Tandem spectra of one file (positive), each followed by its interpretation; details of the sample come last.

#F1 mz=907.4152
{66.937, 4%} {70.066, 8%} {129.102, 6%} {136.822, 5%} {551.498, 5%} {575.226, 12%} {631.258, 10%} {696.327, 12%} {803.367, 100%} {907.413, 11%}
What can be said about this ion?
By mass alone: 129.102 C6H13N2O+, 70.066 C4H8N+. No confident formula. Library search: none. RT 347 s.

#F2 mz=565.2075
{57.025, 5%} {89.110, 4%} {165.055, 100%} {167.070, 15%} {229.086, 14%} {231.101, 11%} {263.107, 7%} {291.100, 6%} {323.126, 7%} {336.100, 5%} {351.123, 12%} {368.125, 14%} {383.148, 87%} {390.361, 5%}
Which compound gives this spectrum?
Tentative composition C31H33O10+. RT 351 s.

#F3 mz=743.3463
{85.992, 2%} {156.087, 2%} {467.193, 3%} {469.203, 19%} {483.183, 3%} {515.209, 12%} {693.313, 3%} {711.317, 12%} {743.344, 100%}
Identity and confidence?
Tentative composition C34H56NaO16+. RT 352 s.

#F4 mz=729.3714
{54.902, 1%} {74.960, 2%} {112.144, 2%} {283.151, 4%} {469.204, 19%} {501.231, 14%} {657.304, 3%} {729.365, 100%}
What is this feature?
Formula candidates: C40H54N2NaO9+ (score 0.10, explains 75%). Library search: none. RT 354 s.

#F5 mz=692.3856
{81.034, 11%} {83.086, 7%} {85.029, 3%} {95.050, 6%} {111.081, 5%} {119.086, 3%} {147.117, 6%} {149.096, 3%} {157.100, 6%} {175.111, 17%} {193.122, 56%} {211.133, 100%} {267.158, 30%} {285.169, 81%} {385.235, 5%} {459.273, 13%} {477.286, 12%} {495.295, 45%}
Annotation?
Probably MGDG 24:4;O4, C33H54O14, as [M+NH4]+. RT 356 s.

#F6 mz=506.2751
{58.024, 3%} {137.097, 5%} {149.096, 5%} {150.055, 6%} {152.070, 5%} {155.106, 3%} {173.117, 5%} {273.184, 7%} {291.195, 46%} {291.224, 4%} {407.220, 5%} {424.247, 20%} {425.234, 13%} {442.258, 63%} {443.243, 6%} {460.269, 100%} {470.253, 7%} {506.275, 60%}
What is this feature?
Neutral losses: CH2O2 to 460.269, CH2O2 + H2O to 442.258. Tentative composition C27H40NO8+. RT 356 s.

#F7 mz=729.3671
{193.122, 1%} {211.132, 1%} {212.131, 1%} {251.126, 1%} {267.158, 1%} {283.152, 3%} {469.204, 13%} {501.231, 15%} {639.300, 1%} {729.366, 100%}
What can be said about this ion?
Formula candidates: C34H58NaO15+ (score 0.35, explains 95%). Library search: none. RT 356 s.

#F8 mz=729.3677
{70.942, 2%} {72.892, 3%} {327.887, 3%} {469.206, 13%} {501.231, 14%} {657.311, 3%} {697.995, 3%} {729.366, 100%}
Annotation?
Formula candidates: C36H57O15+ (score 0.23, explains 59%). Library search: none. RT 358 s.

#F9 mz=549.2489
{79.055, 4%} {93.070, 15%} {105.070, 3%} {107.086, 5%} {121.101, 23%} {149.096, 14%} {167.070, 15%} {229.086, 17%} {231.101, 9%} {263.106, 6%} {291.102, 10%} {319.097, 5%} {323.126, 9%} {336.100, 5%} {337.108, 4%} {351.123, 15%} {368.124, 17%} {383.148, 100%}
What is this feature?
Tentative composition C32H37O8+. RT 360 s.

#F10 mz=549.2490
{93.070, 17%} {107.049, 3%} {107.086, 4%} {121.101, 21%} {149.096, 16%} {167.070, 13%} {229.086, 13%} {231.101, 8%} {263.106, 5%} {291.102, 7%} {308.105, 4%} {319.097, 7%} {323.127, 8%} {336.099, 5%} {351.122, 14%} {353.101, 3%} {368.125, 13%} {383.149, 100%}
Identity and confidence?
Tentative composition C32H37O8+. RT 362 s.

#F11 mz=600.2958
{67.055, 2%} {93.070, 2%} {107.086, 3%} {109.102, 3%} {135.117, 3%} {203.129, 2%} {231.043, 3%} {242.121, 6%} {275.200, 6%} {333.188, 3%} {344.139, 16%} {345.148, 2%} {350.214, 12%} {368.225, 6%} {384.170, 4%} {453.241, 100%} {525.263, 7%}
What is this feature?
Tentative composition C28H46N3O9S+. Another ion of the same compound would help confirm this. RT 363 s.

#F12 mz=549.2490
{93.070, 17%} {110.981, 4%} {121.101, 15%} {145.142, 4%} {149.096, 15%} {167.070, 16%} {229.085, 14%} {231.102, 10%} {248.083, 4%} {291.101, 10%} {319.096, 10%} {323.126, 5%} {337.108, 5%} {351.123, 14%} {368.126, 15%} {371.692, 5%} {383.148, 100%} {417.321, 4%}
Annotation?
Tentative composition C32H37O8+. RT 364 s.

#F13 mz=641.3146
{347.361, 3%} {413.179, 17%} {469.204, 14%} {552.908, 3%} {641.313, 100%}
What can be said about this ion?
C30H50NaO13+; most likely C30H50O13 as [M+Na]+. No structure assigned. A better scan would help confirm this. RT 365 s.

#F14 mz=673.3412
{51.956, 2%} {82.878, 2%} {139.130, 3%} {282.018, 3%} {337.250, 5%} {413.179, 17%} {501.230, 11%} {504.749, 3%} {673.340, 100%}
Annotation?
Formula candidates: C31H54NaO14+ (score 0.36, explains 64%). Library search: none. RT 366 s.

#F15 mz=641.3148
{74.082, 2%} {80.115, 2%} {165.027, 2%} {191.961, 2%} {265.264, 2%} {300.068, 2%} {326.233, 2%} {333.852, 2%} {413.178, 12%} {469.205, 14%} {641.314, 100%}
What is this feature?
C30H50NaO13+; most likely C30H50O13 as [M+Na]+. No structure assigned. A better scan would help confirm this. RT 367 s.

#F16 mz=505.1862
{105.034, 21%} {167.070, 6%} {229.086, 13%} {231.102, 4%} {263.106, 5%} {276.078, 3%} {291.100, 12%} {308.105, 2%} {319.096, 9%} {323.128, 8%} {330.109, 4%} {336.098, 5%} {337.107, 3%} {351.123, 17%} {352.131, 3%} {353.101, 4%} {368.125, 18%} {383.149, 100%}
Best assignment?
Tentative composition C29H29O8+. RT 367 s.

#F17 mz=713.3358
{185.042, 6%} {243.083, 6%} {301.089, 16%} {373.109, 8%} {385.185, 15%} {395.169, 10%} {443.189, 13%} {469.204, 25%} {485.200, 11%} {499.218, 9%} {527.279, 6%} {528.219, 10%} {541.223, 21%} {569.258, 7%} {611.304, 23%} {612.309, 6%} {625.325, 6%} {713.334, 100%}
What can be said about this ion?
C33H54NaO15+; most likely C33H54O15 as [M+Na]+. No structure assigned. Another ion of the same compound would help confirm this. RT 368 s.

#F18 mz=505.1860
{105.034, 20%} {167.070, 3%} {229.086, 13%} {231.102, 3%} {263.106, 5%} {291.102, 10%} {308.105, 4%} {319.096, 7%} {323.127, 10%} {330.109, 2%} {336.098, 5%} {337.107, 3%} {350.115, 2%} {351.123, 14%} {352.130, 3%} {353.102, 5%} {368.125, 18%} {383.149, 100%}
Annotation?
Tentative composition C29H29O8+. RT 368 s.

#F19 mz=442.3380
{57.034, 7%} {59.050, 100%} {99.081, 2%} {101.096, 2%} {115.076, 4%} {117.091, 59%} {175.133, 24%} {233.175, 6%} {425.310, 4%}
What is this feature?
[M+NH4]+ of C21H44O8, probably PPG (7), CC(O)COC(C)COC(C)COC(C)COC(C)COC(C)COC(C)CO. Class: Organooxygen compounds. RT 369 s.
Candidates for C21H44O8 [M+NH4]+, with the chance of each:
PPG (7), CC(O)COC(C)COC(C)COC(C)COC(C)COC(C)COC(C)CO, p=86%
CC(O)COCC(C)OCC(C)OCC(C)OCC(C)OCC(C)OCC(C)O, p=3%
other, p=11%

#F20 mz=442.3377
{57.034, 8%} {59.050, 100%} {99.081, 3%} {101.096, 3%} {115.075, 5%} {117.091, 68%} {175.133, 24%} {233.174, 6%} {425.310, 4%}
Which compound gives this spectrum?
[M+NH4]+ of C21H44O8, probably PPG (7), CC(O)COC(C)COC(C)COC(C)COC(C)COC(C)COC(C)CO. Class: Organooxygen compounds. RT 370 s.
Candidates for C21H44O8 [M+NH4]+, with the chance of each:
PPG (7), CC(O)COC(C)COC(C)COC(C)COC(C)COC(C)COC(C)CO, p=86%
CC(O)COCC(C)OCC(C)OCC(C)OCC(C)OCC(C)OCC(C)O, p=3%
other, p=11%

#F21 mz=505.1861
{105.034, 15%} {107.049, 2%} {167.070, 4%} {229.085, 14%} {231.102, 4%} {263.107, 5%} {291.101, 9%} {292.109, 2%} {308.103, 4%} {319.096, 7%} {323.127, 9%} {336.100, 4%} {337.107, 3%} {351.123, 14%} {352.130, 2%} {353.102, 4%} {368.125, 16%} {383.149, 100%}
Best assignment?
Tentative composition C29H29O8+. RT 371 s.

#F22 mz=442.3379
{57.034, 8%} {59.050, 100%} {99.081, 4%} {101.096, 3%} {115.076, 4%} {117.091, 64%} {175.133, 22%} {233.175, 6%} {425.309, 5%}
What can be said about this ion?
[M+NH4]+ of C21H44O8, probably PPG (7), CC(O)COC(C)COC(C)COC(C)COC(C)COC(C)COC(C)CO. RT 371 s.
Candidates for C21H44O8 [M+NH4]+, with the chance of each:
PPG (7), CC(O)COC(C)COC(C)COC(C)COC(C)COC(C)COC(C)CO, p=86%
CC(O)COCC(C)OCC(C)OCC(C)OCC(C)OCC(C)OCC(C)O, p=3%
other, p=11%

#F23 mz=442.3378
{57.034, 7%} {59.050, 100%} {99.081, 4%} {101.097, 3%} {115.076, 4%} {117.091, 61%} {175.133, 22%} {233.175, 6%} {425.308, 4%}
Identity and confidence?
[M+NH4]+ of C21H44O8, probably PPG (7), CC(O)COC(C)COC(C)COC(C)COC(C)COC(C)COC(C)CO. RT 372 s.
Candidates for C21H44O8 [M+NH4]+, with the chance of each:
PPG (7), CC(O)COC(C)COC(C)COC(C)COC(C)COC(C)COC(C)CO, p=86%
CC(O)COCC(C)OCC(C)OCC(C)OCC(C)OCC(C)OCC(C)O, p=3%
other, p=11%

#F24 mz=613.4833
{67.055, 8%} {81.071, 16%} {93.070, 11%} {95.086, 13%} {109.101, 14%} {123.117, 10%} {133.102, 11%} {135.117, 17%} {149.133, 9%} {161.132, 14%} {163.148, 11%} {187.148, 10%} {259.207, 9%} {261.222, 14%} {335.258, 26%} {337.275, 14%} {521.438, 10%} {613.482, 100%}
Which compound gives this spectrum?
Tentative composition C39H65O5+. RT 372 s.

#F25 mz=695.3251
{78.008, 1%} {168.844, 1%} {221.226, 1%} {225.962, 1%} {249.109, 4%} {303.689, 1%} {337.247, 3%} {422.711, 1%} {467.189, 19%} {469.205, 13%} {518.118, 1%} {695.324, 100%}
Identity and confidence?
Tentative composition C33H52NaO14+. RT 373 s.

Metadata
Organism or sample type: Goeppertia zebrina
Instrument: Orbitrap Fusion
Study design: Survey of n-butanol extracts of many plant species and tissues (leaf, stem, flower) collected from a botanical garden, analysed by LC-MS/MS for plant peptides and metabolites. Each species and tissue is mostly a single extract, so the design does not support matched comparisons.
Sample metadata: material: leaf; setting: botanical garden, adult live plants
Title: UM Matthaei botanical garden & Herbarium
Tags: Plant peptides
MassIVE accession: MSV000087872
